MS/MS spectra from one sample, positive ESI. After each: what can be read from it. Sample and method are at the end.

{"id": "S1", "prec_mz": 503.3383, "precursor_charge": "1+", "mass": [81.070,83.086,93.070,95.085,105.070,107.085,109.065,109.101,119.085,121.101,125.096,133.101,145.101,147.117,193.158,345.204,359.255,369.237,387.251,429.261,485.321,503.338], "i": [10,7,8,11,12,19,9,8,11,11,16,11,8,8,7,12,8,7,64,8,23,100], "ann": ["C6H9+","C6H11+","C7H9+","C7H11+","C8H9+","C8H11+","C7H9O+","C8H13+","C9H11+","C9H13+","C8H13O+","C10H13+","C11H13+","C11H15+","C13H21O+","","","","","","","C30H47O6+ (precursor)"]}
Assignment: Best ion formula, uncertain: C30H47O6+. A better scan would help confirm this. tR 5.7 min.

{"id": "S2", "prec_mz": 760.4839, "precursor_charge": "1+", "mass": [81.070,83.086,95.085,97.101,107.085,109.101,123.080,125.096,135.080,153.091,171.101,189.112,193.122,227.128,245.138,275.201,293.211,397.221,399.238,415.232,537.341,569.332], "i": [14,12,8,34,19,12,9,51,10,11,9,36,15,100,16,25,25,27,16,21,8,14], "ann": ["C6H9+","C6H11+","C7H11+","C7H13+","C8H11+","C8H13+","C8H11O+","C8H13O+","C9H11O+","C9H13O2+","C9H15O3+","C9H17O4+","C12H17O2+","C12H19O4+","C12H21O5+","C18H27O2+","C18H29O3+","C21H33O7+","C21H35O7+","C21H35O8+","C30H49O8+","C30H49O10+"]}
Assignment: Ion C39H70NO13+, likely [M+NH4]+ of C39H66O13; structure open. tR 5.8 min.

{"id": "S3", "prec_mz": 304.2997, "precursor_charge": "1+", "mass": [91.054,212.237,304.300], "i": [57,33,100], "ann": ["C7H7+","C14H30N+","C21H38N+ (precursor)"]}
Assignment: Benzododecinium, CCCCCCCCCCCC[N+](C)(C)Cc1ccccc1 or a close isomer (C21H38N, [M]+). tR 5.8 min.
Structure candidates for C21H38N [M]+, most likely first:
0.97 Benzododecinium, CCCCCCCCCCCC[N+](C)(C)Cc1ccccc1
0.03 something else

{"id": "S4", "prec_mz": 634.3795, "precursor_charge": "1+", "mass": [83.086,93.070,97.101,107.085,111.080,125.096,135.080,139.075,153.091,157.086,171.102,175.096,189.112,213.112,217.143,227.128,245.137,383.206,401.216,429.247,443.264,599.340], "i": [57,13,62,31,42,98,19,18,31,23,24,37,58,89,27,100,12,62,40,44,33,41], "ann": ["C6H11+","C7H9+","C7H13+","C8H11+","C7H11O+","C8H13O+","C9H11O+","C8H11O2+","C9H13O2+","C8H13O3+","C9H15O3+","C8H15O4+","C9H17O4+","C11H17O4+","C11H21O4+","C12H19O4+","C12H21O5+","C20H31O7+","C20H33O8+","C22H37O8+","C23H39O8+","C31H51O11+"]}
Assignment: Ion C31H56NO12+, likely [M+NH4]+ of C31H52O12; structure open. tR 5.8 min.

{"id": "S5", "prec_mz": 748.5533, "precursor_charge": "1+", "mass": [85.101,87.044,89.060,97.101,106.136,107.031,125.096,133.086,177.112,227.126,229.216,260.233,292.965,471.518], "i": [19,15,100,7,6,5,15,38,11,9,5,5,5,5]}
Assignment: Fragments with one fitting formula: 133.086 C6H13O3+, 125.096 C8H13O+, 97.101 C7H13+, 89.060 C4H9O2+, 87.044 C4H7O2+, 85.101 C6H13+. Formula: undetermined. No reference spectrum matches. tR 5.8 min.

{"id": "S6", "prec_mz": 484.3860, "precursor_charge": "1+", "mass": [81.070,83.086,85.101,87.044,89.060,93.070,95.085,97.101,99.117,107.070,117.091,133.086,141.164,177.112,185.190,221.138,229.216,239.150,273.242,283.175,327.201,467.357], "i": [1,3,25,4,100,1,1,1,3,2,4,46,3,14,3,3,4,2,5,1,11,12], "ann": ["","","C6H13+","C4H7O2+","C4H9O2+","","","","","","","C6H13O3+","","C8H17O4+","","","C14H29O2+","","","","C14H31O8+","C24H51O8+"]}
Assignment: [M+NH4]+ of C24H50O8; a weak lead is CCCCCCCCCCOCCOCCOCCOCCOCCOCCOCCO or something close to it. Likely class: Organooxygen compounds. tR 5.9 min.
Structure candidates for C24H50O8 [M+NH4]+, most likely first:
0.66 CCCCCCCCCCOCCOCCOCCOCCOCCOCCOCCO
0.34 something else

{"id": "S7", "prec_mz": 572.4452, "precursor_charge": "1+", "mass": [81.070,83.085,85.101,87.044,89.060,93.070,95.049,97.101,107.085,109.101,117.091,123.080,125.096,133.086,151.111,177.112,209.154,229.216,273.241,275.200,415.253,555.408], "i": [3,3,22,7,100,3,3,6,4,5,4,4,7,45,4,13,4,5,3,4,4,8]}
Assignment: Fragments with one fitting formula: 133.086 C6H13O3+, 125.096 C8H13O+, 109.101 C8H13+, 97.101 C7H13+, 89.060 C4H9O2+, 87.044 C4H7O2+, 85.101 C6H13+. Formula: undetermined. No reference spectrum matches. tR 5.9 min.

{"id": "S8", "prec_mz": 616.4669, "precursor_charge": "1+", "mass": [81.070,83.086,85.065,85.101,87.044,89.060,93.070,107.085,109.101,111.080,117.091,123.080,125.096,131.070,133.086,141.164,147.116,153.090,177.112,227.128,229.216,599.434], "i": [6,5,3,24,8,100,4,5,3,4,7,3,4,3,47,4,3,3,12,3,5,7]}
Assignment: Fragments with one fitting formula: 133.086 C6H13O3+, 117.091 C6H13O2+, 107.085 C8H11+, 89.060 C4H9O2+, 87.044 C4H7O2+, 85.101 C6H13+, 81.070 C6H9+. Formula: undetermined. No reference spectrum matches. tR 5.9 min.

{"id": "S9", "prec_mz": 396.3319, "precursor_charge": "1+", "mass": [83.086,85.101,87.044,89.060,99.117,107.070,117.091,133.086,141.164,151.096,177.112,185.191,195.122,229.215,239.149,273.242,340.654,379.305], "i": [3,26,2,100,1,2,1,45,1,3,7,2,2,2,13,1,1,20], "ann": ["","C6H13+","","C4H9O2+","","","","C6H13O3+","","","C8H17O4+","","","","C10H23O6+","","","C20H43O6+"]}
Assignment: [M+NH4]+ of C20H42O6; a weak lead is 2-[2-[2-[2-(2-decoxyethoxy)ethoxy]ethoxy]ethoxy]ethanol, CCCCCCCCCCOCCOCCOCCOCCOCCO or something close to it. tR 5.9 min.
Structure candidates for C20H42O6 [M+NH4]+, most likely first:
0.52 2-[2-[2-[2-(2-decoxyethoxy)ethoxy]ethoxy]ethoxy]ethanol, CCCCCCCCCCOCCOCCOCCOCCOCCO
0.06 CCCCC(C)CCCCOCCOCCOCCOCCOCCO
0.05 CCCCCCC(C)CCOCCOCCOCCOCCOCCO
0.04 CC(C)CCCCCCCOCCOCCOCCOCCOCCO
0.04 CCCCCC(C)CCCOCCOCCOCCOCCOCCO
0.29 something else

{"id": "S10", "prec_mz": 379.3038, "precursor_charge": "1+", "mass": [79.054,81.070,83.086,85.101,89.060,93.070,95.086,97.065,97.101,107.085,109.065,109.101,121.101,123.081,125.060,125.096,133.086,135.117,149.095,159.117,177.112,239.149], "i": [5,9,8,19,100,12,9,17,6,6,5,10,9,9,6,7,41,5,5,6,6,6], "ann": ["C6H7+","C6H9+","C6H11+","C6H13+","C4H9O2+","C7H9+","C7H11+","C6H9O+","C7H13+","C8H11+","C7H9O+","C8H13+","C9H13+","C8H11O+","C7H9O2+","C8H13O+","C6H13O3+","C10H15+","C10H13O+","C12H15+","C8H17O4+","C10H23O6+"]}
Assignment: [M+H]+ of C20H42O6; a weak lead is 2-[2-[2-[2-(2-decoxyethoxy)ethoxy]ethoxy]ethoxy]ethanol, CCCCCCCCCCOCCOCCOCCOCCOCCO or something close to it. tR 5.9 min.
Structure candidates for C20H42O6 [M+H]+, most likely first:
0.59 2-[2-[2-[2-(2-decoxyethoxy)ethoxy]ethoxy]ethoxy]ethanol, CCCCCCCCCCOCCOCCOCCOCCOCCO
0.06 CCCCCCC(C)CCOCCOCCOCCOCCOCCO
0.35 something else

{"id": "S11", "prec_mz": 472.3263, "precursor_charge": "1+", "mass": [79.054,81.070,83.086,91.054,93.070,95.049,95.085,97.101,105.070,107.085,109.065,109.101,111.080,121.101,125.096,135.080,137.097,143.107,147.116,348.662,437.289,454.337], "i": [6,15,11,46,100,23,10,7,6,25,7,10,12,8,19,8,6,9,6,6,8,10], "ann": ["C6H7+","C6H9+","C6H11+","C7H7+","C7H9+","C6H7O+","C7H11+","C7H13+","C8H9+","C8H11+","C7H9O+","C8H13+","C7H11O+","C9H13+","C8H13O+","C9H11O+","C9H13O+","C8H15O2+","C11H15+","","C25H41O6+",""]}
Assignment: Best ion formula, uncertain: C25H46NO7+. tR 5.9 min.

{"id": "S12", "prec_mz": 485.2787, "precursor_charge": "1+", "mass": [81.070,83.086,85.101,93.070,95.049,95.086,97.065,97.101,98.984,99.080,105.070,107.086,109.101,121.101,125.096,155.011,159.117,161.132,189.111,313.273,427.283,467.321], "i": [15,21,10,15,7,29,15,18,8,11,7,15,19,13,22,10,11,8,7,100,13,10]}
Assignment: Ranked ion formulas (unconfirmed): C22H47O7P2+ (89% of fragment height). The first would be C22H46O7P2 as [M+H]+. Assuming C22H47O7P2+: fragment formulas: 313.273 C19H37O3+, 161.132 C12H17+, 159.117 C12H15+, 125.096 C8H13O+, 121.101 C9H13+, 109.101 C8H13+, 107.086 C8H11+, 105.070 C8H9+, 99.080 C6H11O+, 98.984 H4O4P+, 97.101 C7H13+, 97.065 C6H9O+, 95.086 C7H11+, 95.049 C6H7O+, 93.070 C7H9+, 85.101 C6H13+, 83.086 C6H11+, 81.070 C6H9+. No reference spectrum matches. tR 6.0 min.

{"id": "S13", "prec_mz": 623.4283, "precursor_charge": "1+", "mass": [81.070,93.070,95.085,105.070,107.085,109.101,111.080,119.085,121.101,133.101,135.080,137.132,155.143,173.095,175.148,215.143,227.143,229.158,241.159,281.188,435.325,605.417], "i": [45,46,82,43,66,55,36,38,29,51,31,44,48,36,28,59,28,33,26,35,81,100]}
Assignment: Mass differences fit H2O to 605.417. Ranked ion formulas (unconfirmed): C37H60NaO6+ (100% of fragment height). The first would be C37H60O6 as [M+Na]+. Assuming C37H60NaO6+: peaks explained: 605.417 C37H58NaO5+, 435.325 C30H43O2+, 281.188 C18H26NaO+, 241.159 C17H21O+, 229.158 C16H21O+, 227.143 C16H19O+, 215.143 C15H19O+, 175.148 C13H19+, 173.095 C12H13O+, 155.143 C10H19O+, 137.132 C10H17+, 135.080 C9H11O+, 133.101 C10H13+, 121.101 C9H13+, 119.085 C9H11+, 111.080 C7H11O+, 109.101 C8H13+, 107.085 C8H11+, 105.070 C8H9+, 95.085 C7H11+, 93.070 C7H9+, 81.070 C6H9+. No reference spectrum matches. tR 6.0 min.

{"id": "S14", "prec_mz": 353.2685, "precursor_charge": "1+", "mass": [79.054,81.070,83.086,93.070,95.085,97.101,99.081,105.070,107.085,109.101,121.101,123.117,135.117,147.116,163.148,169.158,183.138,243.210,251.236,261.221,279.231,353.268], "i": [27,100,23,36,90,24,40,19,38,42,43,27,29,25,19,22,54,20,21,41,40,97], "ann": ["C6H7+","C6H9+","C6H11+","C7H9+","C7H11+","C7H13+","C6H11O+","C8H9+","C8H11+","C8H13+","C9H13+","C9H15+","C10H15+","C11H15+","C12H19+","C11H21O+","C11H19O2+","C18H27+","C17H31O+","C18H29O+","C18H31O2+","C21H37O4+ (precursor)"]}
Assignment: Tentatively the lipid MG 18:2;O (C21H38O5, [M+H-H2O]+). tR 6.0 min.

{"id": "S15", "prec_mz": 321.2420, "precursor_charge": "1+", "mass": [79.054,81.070,91.054,93.070,95.049,95.085,97.101,105.070,107.049,107.085,109.101,119.085,121.101,125.096,131.086,133.101,147.117,149.096,159.117,163.112,275.200,321.242], "i": [34,34,24,46,22,44,36,32,43,54,25,30,25,43,20,40,28,62,20,20,100,27], "ann": ["C6H7+","C6H9+","C7H7+","C7H9+","C6H7O+","C7H11+","C7H13+","C8H9+","C7H7O+","C8H11+","C8H13+","C9H11+","C9H13+","C8H13O+","C10H11+","C10H13+","C11H15+","C10H13O+","C12H15+","C11H15O+","C18H27O2+","C20H33O3+ (precursor)"]}
Assignment: Tentatively the lipid FA 18:4;O ethyl ester (C20H32O3, [M+H]+). tR 6.0 min.

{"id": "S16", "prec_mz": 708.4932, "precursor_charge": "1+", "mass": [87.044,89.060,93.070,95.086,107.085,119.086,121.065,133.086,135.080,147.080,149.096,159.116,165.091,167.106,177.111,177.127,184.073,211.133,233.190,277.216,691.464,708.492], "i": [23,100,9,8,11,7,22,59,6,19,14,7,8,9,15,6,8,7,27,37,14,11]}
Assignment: Fragments with one fitting formula: 165.091 C10H13O2+, 159.116 C12H15+, 149.096 C10H13O+, 135.080 C9H11O+, 133.086 C6H13O3+, 121.065 C8H9O+, 119.086 C9H11+, 107.085 C8H11+, 95.086 C7H11+, 93.070 C7H9+, 89.060 C4H9O2+, 87.044 C4H7O2+. Formula: undetermined. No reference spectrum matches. tR 6.0 min.

{"id": "S17", "prec_mz": 532.3866, "precursor_charge": "1+", "mass": [87.044,89.060,93.070,95.049,119.085,121.065,125.096,133.086,135.080,147.080,149.096,163.111,165.091,167.107,177.113,177.127,209.116,233.190,277.216,321.243,403.231,515.357], "i": [11,100,9,4,5,54,4,56,5,18,6,6,35,4,16,5,10,50,46,8,25,28], "ann": ["C4H7O2+","","C7H9+","","C9H11+","C8H9O+","","","C9H11O+","C10H11O+","C10H13O+","C11H15O+","C10H13O2+","C10H15O2+","","C12H17O+","C12H17O3+","C16H25O+ from *CCOc1ccc(C(C)(C)CC(C)(C)C)cc1","C18H29O2+ from *CCOCCOc1ccc(C(C)(C)CC(C)(C)C)cc1","","C20H35O8+ from *c1ccc(OCCOCCOCCOCCOCCOCCOCCO)cc1","C28H51O8+"]}
Assignment: [M+NH4]+ of C28H50O8, probably CC(C)(C)CC(C)(C)c1ccc(OCCOCCOCCOCCOCCOCCOCCO)cc1. Likely class: Benzene and substituted derivatives. tR 6.0 min.
Structure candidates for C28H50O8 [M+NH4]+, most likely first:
0.71 CC(C)(C)CC(C)(C)c1ccc(OCCOCCOCCOCCOCCOCCOCCO)cc1
0.29 something else

{"id": "S18", "prec_mz": 576.4120, "precursor_charge": "1+", "mass": [87.044,89.060,93.070,97.101,107.086,119.085,121.065,125.096,133.086,147.080,149.096,165.091,177.112,189.112,209.117,227.128,233.190,277.216,447.259,541.332,559.381,576.410], "i": [12,100,10,7,6,7,30,10,48,14,7,20,12,7,10,14,38,40,11,6,21,6], "ann": ["C4H7O2+","C4H9O2+","C7H9+","C7H13+","C8H11+","C9H11+","C8H9O+","C8H13O+","C6H13O3+","C10H11O+","C10H13O+","C10H13O2+","C8H17O4+","C9H17O4+","C12H17O3+","C12H19O4+","C16H25O+","C18H29O2+","C22H39O9+","","","C30H58NO9+ (precursor)"]}
Assignment: [M+NH4]+ of C30H54O9; a weak lead is CCCCCCCCc1ccc(OCCOCCOCCOCCOCCOCCOCCOCCO)cc1 or something close to it. tR 6.0 min.
Structure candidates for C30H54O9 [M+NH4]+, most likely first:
0.30 Anapoe-X-114, CC(C)(C)CC(C)(C)c1ccc(OCCOCCOCCOCCOCCOCCOCCOCCO)cc1
0.11 CCCCCCCCc1ccc(OCCOCCOCCOCCOCCOCCOCCOCCO)cc1
0.59 something else

{"id": "S19", "prec_mz": 489.3586, "precursor_charge": "1+", "mass": [81.070,83.086,89.060,91.054,93.070,95.085,107.085,109.101,111.080,119.085,121.065,121.101,122.068,125.096,127.112,133.086,149.096,165.091,360.209,471.346,472.335,489.357], "i": [16,16,52,15,30,19,19,16,12,14,30,13,17,17,15,23,13,22,16,26,12,100], "ann": ["C6H9+","C6H11+","","C7H7+","C7H9+","C7H11+","C8H11+","C8H13+","C7H11O+","C9H11+","C8H9O+","C9H13+","","C8H13O+","C8H15O+","","C10H13O+","C10H13O2+","","C30H47O4+","","C30H49O5+ (precursor)"]}
Assignment: Best ion formula, uncertain: C30H49O5+. A better scan would help confirm this. tR 6.0 min.
Structure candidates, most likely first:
0.04 Pseudodehydrothyrsiferol, C=C(CCC(O)C1(C)CCC(C(C)(C)O)O1)C1CCC2OC(C3(C)CCC(C(C)(C)O)O3)CCC2(C)O1 as [M+H-2H2O]+
0.04 CC(C)(O)C1CCC(C)(C2CCC(C)(C3CCC(C4(C)CCC(C5(C)CCC(C(C)(C)O)O5)O4)O3)O2)O1 as [M+H-2H2O]+
0.03 C=C(C)C1CCC(C)(C2CCC3(C)OC(C(=C)CCC(O)C4(C)CCC(C(C)(C)O)O4)CCC3O2)O1 as [M+H-H2O]+
0.89 something else

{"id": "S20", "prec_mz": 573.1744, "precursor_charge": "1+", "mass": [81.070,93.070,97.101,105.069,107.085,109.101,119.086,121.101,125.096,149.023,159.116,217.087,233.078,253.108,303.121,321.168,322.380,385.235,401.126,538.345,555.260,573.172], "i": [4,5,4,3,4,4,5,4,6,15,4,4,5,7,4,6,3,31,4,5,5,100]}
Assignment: Fragments with one fitting formula: 159.116 C12H15+, 125.096 C8H13O+, 121.101 C9H13+, 119.086 C9H11+, 109.101 C8H13+, 107.085 C8H11+, 105.069 C8H9+, 97.101 C7H13+, 93.070 C7H9+, 81.070 C6H9+. Formula: undetermined. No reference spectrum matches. tR 6.0 min.

{"id": "S21", "prec_mz": 460.2917, "precursor_charge": "1+", "mass": [85.101,89.060,90.929,95.086,99.117,107.070,107.086,113.904,121.101,125.095,133.086,151.096,177.112,195.122,289.143,363.310,409.987], "i": [17,97,3,5,3,5,3,3,5,4,34,9,9,27,3,100,3], "ann": ["C6H13+","C4H9O2+","","C7H11+","","C4H11O3+","","","C9H13+","","C6H13O3+","C6H15O4+","C8H17O4+","C8H19O5+","","C20H43O5+",""]}
Assignment: Likely CCCCCCCCCCCCOCCOCCOCCOCCOS(=O)(=O)O or a close isomer (C20H42O8S, [M+NH4]+). tR 6.0 min.
Structure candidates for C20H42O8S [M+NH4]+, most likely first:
0.75 CCCCCCCCCCCCOCCOCCOCCOCCOS(=O)(=O)O
0.25 something else

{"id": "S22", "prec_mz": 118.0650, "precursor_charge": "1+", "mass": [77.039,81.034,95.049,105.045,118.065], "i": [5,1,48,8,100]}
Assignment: Best ion formula, uncertain: C8H8N+. tR 6.1 min.

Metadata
Species named by the depositors: Homo sapiens
MS platform: Q Exactive
Study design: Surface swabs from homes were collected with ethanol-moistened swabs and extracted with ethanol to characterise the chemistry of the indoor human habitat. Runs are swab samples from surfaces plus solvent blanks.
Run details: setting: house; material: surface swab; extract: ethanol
Study: Homechem LCMS data
